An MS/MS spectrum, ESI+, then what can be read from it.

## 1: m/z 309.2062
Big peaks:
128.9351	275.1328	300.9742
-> Best ion formula, uncertain: C18H29O4+. Some main peaks are unassigned, so the spectrum may be mixed. The spectrum may be mixed. Observed at 0.3 min. Collision energy 40.

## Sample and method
Sample origin: Triticum aestivum
MS platform: Thermo Q Exactive HF-X Orbitrap
Material: grain
Method: positive polarity, C18
Strain: Zhoumai 22
Extract: 80% methanol
This injection: cultivar: ZM22; chromatography: Reversed phase; Thermo Hypersil GOLD C18 (100 x 2.1mm, 1.9um)
Title: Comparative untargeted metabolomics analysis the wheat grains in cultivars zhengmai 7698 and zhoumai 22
